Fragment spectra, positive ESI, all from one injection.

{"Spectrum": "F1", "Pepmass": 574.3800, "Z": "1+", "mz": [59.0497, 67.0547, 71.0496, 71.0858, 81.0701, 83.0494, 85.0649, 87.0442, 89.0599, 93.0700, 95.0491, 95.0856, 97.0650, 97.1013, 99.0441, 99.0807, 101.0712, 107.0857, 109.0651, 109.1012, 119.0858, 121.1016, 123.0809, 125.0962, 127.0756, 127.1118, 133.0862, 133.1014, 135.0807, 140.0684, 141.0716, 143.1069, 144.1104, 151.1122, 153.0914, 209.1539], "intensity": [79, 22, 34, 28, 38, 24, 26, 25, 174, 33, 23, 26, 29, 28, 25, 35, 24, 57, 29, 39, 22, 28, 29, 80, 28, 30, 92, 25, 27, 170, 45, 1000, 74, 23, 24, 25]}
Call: Fragments with one fitting formula: 107.0857 C8H11+, 89.0599 C4H9O2+, 59.0497 C3H7O+. Commonly read as 89.0599 (polyethylene glycol unit), though other structures fit. tR 3.1 min.

{"Spectrum": "F2", "Pepmass": 331.1157, "Z": "1+", "mz": [60.0449, 67.0546, 69.0703, 71.0859, 81.0701, 83.0857, 85.0650, 85.1013, 93.0701, 95.0493, 95.0856, 97.0649, 97.1013, 99.0806, 105.0336, 107.0856, 109.0649, 109.1013, 113.0962, 121.1012, 123.1168, 125.0962, 127.0755, 139.1120, 147.1169, 149.0599, 155.1071, 171.1019, 189.1123, 209.0600, 253.0855, 277.2158, 294.2142, 295.2286, 313.2153, 331.1153], "intensity": [27, 55, 26, 33, 122, 40, 76, 30, 53, 28, 78, 26, 49, 42, 69, 48, 57, 41, 32, 43, 32, 93, 226, 28, 29, 1000, 28, 49, 262, 31, 35, 81, 48, 43, 26, 640], "label": ["", "C5H7+", "", "", "C6H9+", "", "C5H9O+", "", "C7H9+", "", "C7H11+", "", "C7H13+", "C6H11O+", "C7H5O+", "C8H11+", "C7H9O+", "C8H13+", "", "C9H13+", "", "C8H13O+", "C7H11O2+", "", "", "C9H9O2+ (C9H10O4 lost)", "", "", "", "", "", "", "", "", "", "C18H19O6+ precursor"]}
Call: Tentative composition C18H19O6+. This scan alone may not settle the call. tR 3.1 min.

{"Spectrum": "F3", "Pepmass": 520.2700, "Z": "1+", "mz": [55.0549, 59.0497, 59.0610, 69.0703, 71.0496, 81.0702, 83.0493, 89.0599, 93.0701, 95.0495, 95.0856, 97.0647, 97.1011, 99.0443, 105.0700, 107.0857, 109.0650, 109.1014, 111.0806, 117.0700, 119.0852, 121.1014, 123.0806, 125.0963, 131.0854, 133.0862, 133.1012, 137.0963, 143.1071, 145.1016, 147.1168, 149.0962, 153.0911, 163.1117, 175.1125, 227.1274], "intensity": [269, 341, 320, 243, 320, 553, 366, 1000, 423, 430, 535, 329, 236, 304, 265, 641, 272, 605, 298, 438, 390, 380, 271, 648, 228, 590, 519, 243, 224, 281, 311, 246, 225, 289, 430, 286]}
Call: Fragments with one fitting formula: 147.1168 C11H15+, 145.1016 C11H13+, 133.1012 C10H13+, 131.0854 C10H11+, 121.1014 C9H13+, 119.0852 C9H11+, 117.0700 C9H9+, 109.1014 C8H13+, 107.0857 C8H11+, 105.0700 C8H9+, 97.1011 C7H13+, 95.0856 C7H11+, 93.0701 C7H9+, 89.0599 C4H9O2+, 81.0702 C6H9+, 69.0703 C5H9+, 59.0610 C2H7N2+, 59.0497 C3H7O+, 55.0549 C4H7+. Commonly read as 89.0599 (polyethylene glycol unit), though other structures fit. tR 3.1 min.

{"Spectrum": "F4", "Pepmass": 478.3006, "Z": "1+", "mz": [55.0549, 59.0497, 67.0547, 69.0703, 71.0495, 81.0701, 83.0495, 83.0858, 85.0650, 89.0600, 93.0701, 95.0492, 95.0855, 97.1013, 99.0443, 99.0805, 101.0601, 105.0698, 107.0856, 109.0652, 109.1015, 119.0854, 121.1013, 123.0805, 125.0961, 133.1011, 145.1014, 147.1171, 153.0908, 157.1016, 159.1170, 161.0962, 163.1119, 173.1325, 227.1283, 443.2643], "intensity": [103, 1000, 55, 49, 85, 104, 146, 52, 53, 68, 71, 45, 78, 49, 83, 50, 69, 47, 107, 74, 89, 61, 58, 66, 121, 62, 57, 57, 54, 47, 45, 46, 47, 46, 47, 56], "label": ["C4H7+", "C3H7O+", "C5H7+", "C5H9+", "C4H7O+", "C6H9+", "C5H7O+", "C6H11+", "C5H9O+", "C4H9O2+", "C7H9+", "C6H7O+", "C7H11+", "C7H13+", "C5H7O2+", "C6H11O+", "C5H9O2+", "C8H9+", "C8H11+", "C7H9O+", "C8H13+", "C9H11+", "C9H13+", "C8H11O+", "C8H13O+", "C10H13+", "C11H13+", "C11H15+", "C9H13O2+", "C12H13+", "C12H15+", "C11H13O+", "C11H15O+", "C13H17+", "C12H19O4+", "C23H39O8+ (H2O + NH3 lost)"]}
Call: C23H44NO9+; most likely C23H40O9 as [M+NH4]+. No structure assigned. tR 3.1 min.

{"Spectrum": "F5", "Pepmass": 500.3800, "Z": "1+", "mz": [57.0341, 59.0497, 60.0530, 81.0702, 99.0806, 101.0963, 107.0856, 115.0755, 117.0911, 118.0945, 175.1331, 176.1362, 233.1747, 251.1850, 447.3461, 483.3538], "intensity": [68, 1000, 28, 12, 18, 16, 11, 36, 406, 21, 146, 14, 44, 11, 16, 18], "label": ["C3H5O+", "C3H7O+", "", "", "", "", "", "", "C6H13O2+", "", "C9H19O3+", "", "C12H25O4+", "", "", ""]}
Call: [M+NH4]+ of C24H50O9, probably PPG (8), CC(O)COC(C)COC(C)COC(C)COC(C)COC(C)COC(C)COC(C)CO. tR 3.1 min.
Candidates for C24H50O9 [M+NH4]+, with the chance of each: PPG (8), CC(O)COC(C)COC(C)COC(C)COC(C)COC(C)COC(C)COC(C)CO: 72% | CC(O)COC(C)COC(C)COC(C)COCC(C)OCC(C)OCC(C)OCC(C)O: 6% | other: 22%

{"Spectrum": "F6", "Pepmass": 295.1542, "Z": "1+", "mz": [67.0547, 69.0703, 71.0495, 71.0859, 81.0702, 83.0858, 91.0543, 93.0700, 95.0857, 97.0649, 99.0441, 99.0806, 105.0701, 107.0857, 109.0650, 109.1013, 117.0702, 119.0856, 121.1013, 123.0804, 125.0962, 127.1119, 131.0858, 133.1013, 135.1169, 147.1169, 151.1119, 155.1068, 157.1013, 173.1324, 175.1119, 209.1539, 235.1332, 236.1366, 277.2161, 295.1516], "intensity": [329, 239, 225, 255, 412, 212, 253, 408, 486, 193, 178, 361, 329, 424, 185, 261, 198, 271, 345, 250, 195, 385, 338, 603, 232, 230, 281, 186, 200, 216, 795, 178, 1000, 187, 497, 199], "label": ["C5H7+", "C5H9+", "C4H7O+", "C5H11+", "C6H9+", "C6H11+", "C7H7+", "C7H9+", "C7H11+", "C6H9O+ (C10H14O4 lost)", "C5H7O2+ (C11H16O3 lost)", "C6H11O+ (C10H12O4 lost)", "C8H9+ (C8H14O5 lost)", "C8H11+ (C8H12O5 lost)", "C7H9O+ (C9H14O4 lost)", "C8H13+ (C8H10O5 lost)", "C9H9+ (C7H14O5 lost)", "C9H11+ (C7H12O5 lost)", "C9H13+ (C7H10O5 lost)", "C8H11O+ (C8H12O4 lost)", "C8H13O+ (C8H10O4 lost)", "C8H15O+ (C8H8O4 lost)", "C10H11+ (C6H12O5 lost)", "C10H13+ (C6H10O5 lost)", "C10H15+ (C6H8O5 lost)", "C11H15+ (C5H8O5 lost)", "C10H15O+ (C6H8O4 lost)", "C9H15O2+ (C7H8O3 lost)", "C12H13+ (C4H10O5 lost)", "C13H17+ (C3H6O5 lost)", "C12H15O+ (C4H8O4 lost)", "C13H21O2+ (C3H2O3 lost)", "C14H19O3+ (C2H4O2 lost)", "", "", "C16H23O5+ precursor"]}
Call: C16H23O5+; most likely C16H22O5 as [M+H]+. No structure assigned. tR 3.1 min.
Candidates for C16H22O5 [M+H]+, with the chance of each: CC(=O)OCC1=C2CCCC(OC(C)=O)C2(C)CCC1=O: 6% | CC(=O)OCC1(C)C(C)C2C=C(C)C1C(OC(C)=O)C2=O: 5% | CC(=O)OC1CCC(OC(C)=O)C2(C)CCC(=O)C(C)=C12: 4% | other: 85%

{"Spectrum": "F7", "Pepmass": 511.2510, "Z": "1+", "mz": [55.0547, 59.0497, 76.0396, 81.0702, 85.0650, 89.0601, 93.0700, 95.0493, 95.0858, 97.1012, 99.0442, 107.0856, 109.0648, 109.1013, 119.0854, 121.1011, 123.0804, 125.0965, 127.0753, 127.1116, 131.0705, 133.1016, 135.0801, 137.0598, 143.1066, 145.1014, 147.1167, 149.0959, 159.1168, 165.0912, 183.1015, 267.1207, 268.1226, 321.1324, 323.1462, 511.2509], "intensity": [61, 61, 83, 73, 55, 41, 43, 36, 80, 38, 69, 84, 47, 70, 39, 57, 53, 81, 44, 38, 285, 48, 34, 80, 39, 57, 37, 42, 35, 32, 38, 252, 32, 39, 91, 1000], "label": ["C4H7+", "C3H7O+", "", "C6H9+", "C5H9O+", "C4H9O2+", "C7H9+", "C6H7O+", "C7H11+", "C7H13+", "C5H7O2+", "C8H11+", "C7H9O+", "C8H13+", "C9H11+", "C9H13+", "C8H11O+", "C8H13O+", "C7H11O2+", "C8H15O+", "C6H11O3+", "C10H13+", "C9H11O+", "C8H9O2+", "C8H15O2+", "C11H13+", "C11H15+", "C10H13O+", "C12H15+", "C10H13O2+", "C10H15O3+", "C12H20NaO5+", "", "C15H22NaO6+ (C9H18O4 lost)", "C15H24NaO6+ (C9H16O4 lost)", "C24H40NaO10+ precursor"]}
Call: Tentative composition C24H40NaO10+. Another ion of the same compound would help confirm this. tR 3.1 min.

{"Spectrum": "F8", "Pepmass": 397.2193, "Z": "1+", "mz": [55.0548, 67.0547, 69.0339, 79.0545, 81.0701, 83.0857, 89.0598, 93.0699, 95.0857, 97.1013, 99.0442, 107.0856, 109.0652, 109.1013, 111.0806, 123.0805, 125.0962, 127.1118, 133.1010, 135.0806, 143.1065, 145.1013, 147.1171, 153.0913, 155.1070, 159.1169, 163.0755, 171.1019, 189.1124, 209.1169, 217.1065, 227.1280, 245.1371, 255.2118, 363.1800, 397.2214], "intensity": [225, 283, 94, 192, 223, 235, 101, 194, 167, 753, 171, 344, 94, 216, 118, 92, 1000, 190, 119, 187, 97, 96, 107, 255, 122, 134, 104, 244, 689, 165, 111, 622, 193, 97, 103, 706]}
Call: Fragments with one fitting formula: 159.1169 C12H15+, 147.1171 C11H15+, 145.1013 C11H13+, 133.1010 C10H13+, 109.1013 C8H13+, 107.0856 C8H11+, 97.1013 C7H13+, 95.0857 C7H11+, 93.0699 C7H9+, 89.0598 C4H9O2+, 83.0857 C6H11+, 81.0701 C6H9+, 79.0545 C6H7+, 67.0547 C5H7+, 55.0548 C4H7+. Tentative formulas, best first: C19H34NaO7+ (score 0.15, explains 100%). tR 3.1 min.

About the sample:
Organism or sample type: Homo sapiens
Instrument: Q Exactive
Material: feces
Time: day 4
Extract: ethanol-water (9:1)
Method: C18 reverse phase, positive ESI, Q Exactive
Keywords: SEED, untargeted metabolomics, fecal
